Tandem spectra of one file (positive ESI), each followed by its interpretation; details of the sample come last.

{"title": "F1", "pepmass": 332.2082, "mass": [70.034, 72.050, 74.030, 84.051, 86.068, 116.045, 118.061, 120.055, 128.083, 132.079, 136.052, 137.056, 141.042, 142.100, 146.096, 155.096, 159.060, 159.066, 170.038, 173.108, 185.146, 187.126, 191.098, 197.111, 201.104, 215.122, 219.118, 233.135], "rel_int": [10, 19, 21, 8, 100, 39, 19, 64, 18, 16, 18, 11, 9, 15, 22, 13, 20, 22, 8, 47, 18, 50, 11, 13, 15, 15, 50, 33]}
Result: Low-mass fragments fit 120.055 C6H6N3+. No confident formula. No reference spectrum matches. Retention time: 2.5 min.

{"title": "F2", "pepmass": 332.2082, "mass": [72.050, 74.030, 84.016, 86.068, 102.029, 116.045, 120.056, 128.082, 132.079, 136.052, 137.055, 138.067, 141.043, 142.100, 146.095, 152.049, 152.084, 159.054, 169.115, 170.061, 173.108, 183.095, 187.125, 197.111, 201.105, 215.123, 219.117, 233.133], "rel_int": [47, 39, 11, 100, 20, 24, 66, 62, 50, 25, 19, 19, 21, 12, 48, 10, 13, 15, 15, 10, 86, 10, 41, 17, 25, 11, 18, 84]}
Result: Low-mass fragments fit 120.056 C6H6N3+. No confident formula. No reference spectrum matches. Retention time: 2.5 min.

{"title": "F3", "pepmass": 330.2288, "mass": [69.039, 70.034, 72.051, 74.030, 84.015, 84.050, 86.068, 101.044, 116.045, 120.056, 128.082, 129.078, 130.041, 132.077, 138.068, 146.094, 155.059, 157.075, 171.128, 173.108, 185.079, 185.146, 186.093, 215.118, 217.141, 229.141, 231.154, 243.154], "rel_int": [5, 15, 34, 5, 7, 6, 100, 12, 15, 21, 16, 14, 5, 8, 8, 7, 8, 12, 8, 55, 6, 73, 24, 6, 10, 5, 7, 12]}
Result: Ion formula probably C17H32NO5+. A better scan would help confirm this. Some main peaks are unassigned, so the spectrum may be mixed. Retention time: 2.6 min.

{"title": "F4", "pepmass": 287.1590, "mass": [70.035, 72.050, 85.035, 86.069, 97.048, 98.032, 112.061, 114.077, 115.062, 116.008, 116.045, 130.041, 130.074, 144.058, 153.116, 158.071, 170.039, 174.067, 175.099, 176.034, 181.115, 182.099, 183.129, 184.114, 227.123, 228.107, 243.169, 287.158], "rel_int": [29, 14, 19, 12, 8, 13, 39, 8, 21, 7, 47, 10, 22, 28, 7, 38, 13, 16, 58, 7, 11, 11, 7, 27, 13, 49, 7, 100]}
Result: Losses from the precursor: CO2 to 243.169. Low-mass fragments fit 158.071 C9H8N3+. No confident formula. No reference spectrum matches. Retention time: 2.5 min.

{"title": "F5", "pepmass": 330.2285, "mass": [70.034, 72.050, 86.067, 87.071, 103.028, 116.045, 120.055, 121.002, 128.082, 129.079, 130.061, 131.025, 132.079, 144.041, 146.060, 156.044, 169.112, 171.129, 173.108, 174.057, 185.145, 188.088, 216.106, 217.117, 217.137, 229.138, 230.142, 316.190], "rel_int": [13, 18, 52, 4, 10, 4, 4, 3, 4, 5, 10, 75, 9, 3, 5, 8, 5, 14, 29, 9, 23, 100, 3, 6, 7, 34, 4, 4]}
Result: Ion formula probably C17H32NO5+. A better scan would help confirm this. Some main peaks are unassigned, so the spectrum may be mixed. Retention time: 2.7 min.

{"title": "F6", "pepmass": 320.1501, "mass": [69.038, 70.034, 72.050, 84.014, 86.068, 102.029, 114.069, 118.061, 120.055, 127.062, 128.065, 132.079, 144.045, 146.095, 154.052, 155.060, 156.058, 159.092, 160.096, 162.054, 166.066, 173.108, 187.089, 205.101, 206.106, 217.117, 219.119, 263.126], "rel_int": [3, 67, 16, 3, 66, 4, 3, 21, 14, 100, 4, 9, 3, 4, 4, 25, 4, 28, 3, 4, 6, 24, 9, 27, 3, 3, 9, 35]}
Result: Low-mass fragments fit 173.108 C11H13N2+, 159.092 C10H11N2+, 120.055 C6H6N3+. No confident formula. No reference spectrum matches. Retention time: 2.5 min.

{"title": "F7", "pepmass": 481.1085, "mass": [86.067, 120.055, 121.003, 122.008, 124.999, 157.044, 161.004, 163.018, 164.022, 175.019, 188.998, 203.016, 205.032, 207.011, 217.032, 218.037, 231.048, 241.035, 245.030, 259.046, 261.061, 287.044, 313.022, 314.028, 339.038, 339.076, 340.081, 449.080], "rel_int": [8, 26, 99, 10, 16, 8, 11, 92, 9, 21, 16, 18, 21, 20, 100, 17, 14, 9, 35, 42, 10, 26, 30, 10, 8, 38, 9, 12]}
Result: Losses from the precursor: CH4O to 449.080. Low-mass fragments fit 120.055 C6H6N3+. No confident formula. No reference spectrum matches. Retention time: 2.9 min.

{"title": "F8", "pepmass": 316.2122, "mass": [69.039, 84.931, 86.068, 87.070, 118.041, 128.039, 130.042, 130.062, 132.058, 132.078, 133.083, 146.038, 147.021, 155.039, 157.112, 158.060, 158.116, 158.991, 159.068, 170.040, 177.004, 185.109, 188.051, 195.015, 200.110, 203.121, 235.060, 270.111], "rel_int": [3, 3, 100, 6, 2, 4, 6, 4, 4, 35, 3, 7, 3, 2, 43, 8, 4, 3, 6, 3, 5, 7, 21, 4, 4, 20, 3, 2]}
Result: Ion formula probably C16H30NO5+. A better scan would help confirm this. Some main peaks are unassigned, so the spectrum may be mixed. Retention time: 2.8 min.

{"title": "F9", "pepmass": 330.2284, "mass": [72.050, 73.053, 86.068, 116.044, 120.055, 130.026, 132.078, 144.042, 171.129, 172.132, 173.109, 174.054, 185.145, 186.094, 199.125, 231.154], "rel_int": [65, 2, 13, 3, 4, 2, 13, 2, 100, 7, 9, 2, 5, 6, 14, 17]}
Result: Ion formula probably C17H32NO5+. A better scan would help confirm this. Some main peaks are unassigned, so the spectrum may be mixed. Retention time: 2.7 min.

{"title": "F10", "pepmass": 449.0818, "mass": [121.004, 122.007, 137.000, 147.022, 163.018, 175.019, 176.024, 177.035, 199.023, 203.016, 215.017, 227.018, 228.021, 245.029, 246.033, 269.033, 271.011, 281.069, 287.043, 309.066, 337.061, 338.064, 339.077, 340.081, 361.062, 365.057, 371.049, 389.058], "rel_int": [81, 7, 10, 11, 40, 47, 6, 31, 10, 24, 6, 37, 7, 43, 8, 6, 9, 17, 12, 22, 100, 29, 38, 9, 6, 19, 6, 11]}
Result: Losses from the precursor: C2H4O2 to 389.058. Candidate ion formulas, none certain: C18H22N2NaO6S2+ (100% of fragment height). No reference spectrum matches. Retention time: 3.0 min.

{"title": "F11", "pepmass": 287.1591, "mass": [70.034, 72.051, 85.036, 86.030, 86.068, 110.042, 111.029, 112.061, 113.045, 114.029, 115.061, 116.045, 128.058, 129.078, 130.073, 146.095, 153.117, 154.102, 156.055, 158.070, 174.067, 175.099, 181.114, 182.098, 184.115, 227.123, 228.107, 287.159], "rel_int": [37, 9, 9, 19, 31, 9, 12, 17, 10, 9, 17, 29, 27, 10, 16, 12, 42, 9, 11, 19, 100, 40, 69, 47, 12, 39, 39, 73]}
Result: Low-mass fragments fit 158.070 C9H8N3+, 156.055 C9H6N3+. No confident formula. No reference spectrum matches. Retention time: 2.5 min.

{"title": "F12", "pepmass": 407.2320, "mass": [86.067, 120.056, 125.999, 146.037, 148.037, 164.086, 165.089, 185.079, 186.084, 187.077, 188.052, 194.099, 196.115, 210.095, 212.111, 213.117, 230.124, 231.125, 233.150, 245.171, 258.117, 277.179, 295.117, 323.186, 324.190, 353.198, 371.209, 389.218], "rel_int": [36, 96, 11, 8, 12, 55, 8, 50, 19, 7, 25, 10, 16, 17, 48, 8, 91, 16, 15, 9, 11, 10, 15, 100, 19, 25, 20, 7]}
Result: Losses from the precursor: 2 H2O to 371.209, 3 H2O to 353.198. Low-mass fragments fit 120.056 C6H6N3+. No confident formula. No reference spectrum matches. Retention time: 2.5 min.

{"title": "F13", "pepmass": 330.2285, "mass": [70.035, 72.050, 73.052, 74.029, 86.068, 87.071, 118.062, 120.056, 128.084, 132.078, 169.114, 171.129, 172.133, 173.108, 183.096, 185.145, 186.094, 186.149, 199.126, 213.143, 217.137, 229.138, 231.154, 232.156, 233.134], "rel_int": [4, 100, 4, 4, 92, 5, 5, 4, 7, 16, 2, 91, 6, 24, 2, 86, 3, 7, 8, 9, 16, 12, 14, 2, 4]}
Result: Ion formula probably C17H32NO5+. A better scan would help confirm this. Some main peaks are unassigned, so the spectrum may be mixed. Retention time: 2.7 min.

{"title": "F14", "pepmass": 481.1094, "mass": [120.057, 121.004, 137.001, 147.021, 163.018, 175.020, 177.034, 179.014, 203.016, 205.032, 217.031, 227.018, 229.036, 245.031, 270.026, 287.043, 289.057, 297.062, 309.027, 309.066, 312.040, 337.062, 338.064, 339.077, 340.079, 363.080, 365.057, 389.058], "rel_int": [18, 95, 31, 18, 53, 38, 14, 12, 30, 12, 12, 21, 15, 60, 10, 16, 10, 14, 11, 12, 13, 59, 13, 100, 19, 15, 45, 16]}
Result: No confident formula. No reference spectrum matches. Retention time: 3.1 min.

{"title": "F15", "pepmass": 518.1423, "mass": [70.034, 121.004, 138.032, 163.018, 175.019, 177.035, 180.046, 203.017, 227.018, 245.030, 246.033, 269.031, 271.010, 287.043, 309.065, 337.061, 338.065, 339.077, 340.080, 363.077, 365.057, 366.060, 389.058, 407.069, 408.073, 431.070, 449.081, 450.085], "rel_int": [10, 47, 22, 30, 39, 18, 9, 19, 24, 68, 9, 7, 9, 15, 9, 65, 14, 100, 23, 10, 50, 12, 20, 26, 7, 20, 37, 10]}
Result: Likely metal adduct ion. Retention time: 3.1 min.

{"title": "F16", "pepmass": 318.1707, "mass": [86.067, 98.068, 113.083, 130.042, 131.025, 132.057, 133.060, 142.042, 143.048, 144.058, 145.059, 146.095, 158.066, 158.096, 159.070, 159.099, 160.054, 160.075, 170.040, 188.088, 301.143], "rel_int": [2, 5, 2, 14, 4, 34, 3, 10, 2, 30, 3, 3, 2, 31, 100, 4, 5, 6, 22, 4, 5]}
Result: Ion formula probably C18H24NO4+. A better scan would help confirm this. Some main peaks are unassigned, so the spectrum may be mixed. Retention time: 2.9 min.

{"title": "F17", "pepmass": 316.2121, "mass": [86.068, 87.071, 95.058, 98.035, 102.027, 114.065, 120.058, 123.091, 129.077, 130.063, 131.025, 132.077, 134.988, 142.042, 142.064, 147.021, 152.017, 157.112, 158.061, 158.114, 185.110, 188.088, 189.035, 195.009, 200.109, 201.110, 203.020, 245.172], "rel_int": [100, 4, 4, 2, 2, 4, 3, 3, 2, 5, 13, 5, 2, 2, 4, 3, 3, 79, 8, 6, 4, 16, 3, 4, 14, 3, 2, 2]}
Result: Ion formula probably C16H30NO5+. A better scan would help confirm this. Some main peaks are unassigned, so the spectrum may be mixed. Retention time: 2.7 min.

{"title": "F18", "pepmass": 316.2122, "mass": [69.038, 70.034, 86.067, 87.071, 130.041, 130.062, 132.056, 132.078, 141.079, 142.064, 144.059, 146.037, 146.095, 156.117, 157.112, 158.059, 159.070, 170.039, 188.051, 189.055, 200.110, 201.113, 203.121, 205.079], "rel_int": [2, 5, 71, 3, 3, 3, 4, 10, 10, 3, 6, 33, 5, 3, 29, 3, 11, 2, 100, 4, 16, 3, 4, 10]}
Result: Ion formula probably C16H30NO5+. A better scan would help confirm this. Some main peaks are unassigned, so the spectrum may be mixed. Retention time: 2.7 min.

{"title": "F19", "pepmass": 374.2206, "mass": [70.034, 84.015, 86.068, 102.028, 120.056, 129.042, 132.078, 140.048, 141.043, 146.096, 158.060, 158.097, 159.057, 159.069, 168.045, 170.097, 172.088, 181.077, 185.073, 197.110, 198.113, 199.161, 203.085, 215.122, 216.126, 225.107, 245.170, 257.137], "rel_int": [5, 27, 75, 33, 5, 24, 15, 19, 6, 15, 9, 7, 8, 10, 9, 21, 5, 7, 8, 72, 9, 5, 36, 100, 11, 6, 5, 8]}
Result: Low-mass fragments fit 170.097 C12H12N+, 146.096 C10H12N+. No confident formula. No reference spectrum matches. Retention time: 2.7 min.

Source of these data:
Organism listed for the study: Several mushrooms species
Instrument: impact HD
Material: mushroom fruiting body tissue
Setting: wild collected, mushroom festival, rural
Extract: methanol
Title: Mount Pisgah Mushrooms 2019 Samples
